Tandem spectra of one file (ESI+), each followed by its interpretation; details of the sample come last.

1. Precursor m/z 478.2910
* 55.054 <4> (C4H7+)
* 57.070 <10> (C4H9+)
* 67.054 <8> (C5H7+)
* 69.070 <8> (C5H9+)
* 71.073 <7>
* 71.085 <7> (C5H11+)
* 81.069 <11> (C6H9+)
* 83.085 <6> (C6H11+)
* 85.101 <5> (C6H13+)
* 86.096 <100> (C5H12N+)
* 95.085 <11> (C7H11+)
* 97.101 <4> (C7H13+)
* 104.106 <6> (C5H14NO+)
* 109.101 <5> (C8H13+)
* 124.999 <25> (C2H6O4P+)
* 163.015 <34> (C5H8O4P+)
* 181.025 <7> (C5H10O5P+)
* 184.073 <12> (C5H15NO4P+)
* 337.273 <51>
* 419.254 <21>
What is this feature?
Tentative composition C23H45NO7P+. (p = 0.77). Retention time: 13.0 min.

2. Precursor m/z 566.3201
* 60.080 <5> (C3H10N+)
* 67.054 <4> (C5H7+)
* 86.096 <45> (C5H12N+)
* 87.099 <6>
* 104.106 <100> (C5H14NO+)
* 105.110 <8>
* 146.981 <53> (C2H5NaO4P+)
* 184.072 <83>
* 362.275 <5>
* 384.259 <7>
* 508.251 <27> (C25H42NaO7P+•)
Which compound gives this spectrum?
Ion C28H50NNaO7P+, likely [M+Na]+ of C28H50NO7P; structure open. (p = 0.95). Retention time: 13.0 min.

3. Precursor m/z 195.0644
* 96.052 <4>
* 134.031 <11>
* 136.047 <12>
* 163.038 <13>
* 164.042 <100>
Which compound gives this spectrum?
The ion is C10H11O4+. Some main peaks are unassigned, so the spectrum may be mixed. Retention time: 12.8 min.

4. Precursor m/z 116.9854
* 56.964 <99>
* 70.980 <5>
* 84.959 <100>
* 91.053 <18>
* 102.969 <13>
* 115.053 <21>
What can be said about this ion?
Reads as inorganic or metal-containing ion. (p = 0.80). Retention time: 12.9 min.

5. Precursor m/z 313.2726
* 55.054 <15> (C4H7+)
* 57.033 <33> (C3H5O+)
* 57.069 <100> (C4H9+)
* 67.054 <21> (C5H7+)
* 69.069 <16> (C5H9+)
* 71.085 <60> (C5H11+)
* 73.046 <5>
* 81.069 <24> (C6H9+)
* 83.085 <21> (C6H11+)
* 85.100 <30> (C6H13+)
* 93.070 <8> (C7H9+)
* 95.085 <33> (C7H11+)
* 97.101 <9> (C7H13+)
* 109.100 <14> (C8H13+)
* 123.116 <9> (C9H15+)
* 266.998 <11>
* 281.047 <6>
* 283.029 <30>
* 284.028 <5>
* 299.060 <75>
* 300.060 <10>
* 313.272 <48> (C19H37O3+ precursor)
Best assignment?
A weak lead: MG 16:0, C19H38O4, [M+H-H2O]+. (p = 0.63). Retention time: 12.8 min.

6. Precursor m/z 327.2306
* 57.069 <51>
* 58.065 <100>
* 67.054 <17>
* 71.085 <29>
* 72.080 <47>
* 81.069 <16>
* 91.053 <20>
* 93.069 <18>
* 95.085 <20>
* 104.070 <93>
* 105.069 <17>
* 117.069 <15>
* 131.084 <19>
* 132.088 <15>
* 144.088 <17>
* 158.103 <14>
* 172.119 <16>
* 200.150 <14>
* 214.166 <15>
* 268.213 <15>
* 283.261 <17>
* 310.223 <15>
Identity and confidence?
Tentative composition C22H31O2+. This scan alone may not settle the call. Some main peaks are unassigned, so the spectrum may be mixed. Retention time: 12.9 min.

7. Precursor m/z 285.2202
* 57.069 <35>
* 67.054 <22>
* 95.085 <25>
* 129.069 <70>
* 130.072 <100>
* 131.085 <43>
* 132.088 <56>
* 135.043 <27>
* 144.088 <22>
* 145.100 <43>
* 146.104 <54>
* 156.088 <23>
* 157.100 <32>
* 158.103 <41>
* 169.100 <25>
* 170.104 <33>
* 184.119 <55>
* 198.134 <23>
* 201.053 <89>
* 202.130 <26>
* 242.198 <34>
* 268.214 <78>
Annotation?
The ion is C20H29O+. This scan alone may not settle the call. Some main peaks are unassigned, so the spectrum may be mixed. Retention time: 12.9 min.

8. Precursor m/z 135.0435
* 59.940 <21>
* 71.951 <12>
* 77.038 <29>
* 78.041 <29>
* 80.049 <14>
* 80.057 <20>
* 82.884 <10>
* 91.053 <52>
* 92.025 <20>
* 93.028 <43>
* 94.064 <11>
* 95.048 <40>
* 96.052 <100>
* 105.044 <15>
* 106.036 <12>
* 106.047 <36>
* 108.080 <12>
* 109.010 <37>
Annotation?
Tentative composition C8H7O2+. Possibly formed in the source. Some main peaks are unassigned, so the spectrum may be mixed. Retention time: 12.8 min.

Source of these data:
Species: Homo sapiens
Acquired on: Orbitrap Fusion Lumos
Sample metadata: group: suite 3 material B; method: C18 HSS T3, positive mode; material: plasma (NIST RM 8231 suite); extract: cold ethanol protein precipitation
Project: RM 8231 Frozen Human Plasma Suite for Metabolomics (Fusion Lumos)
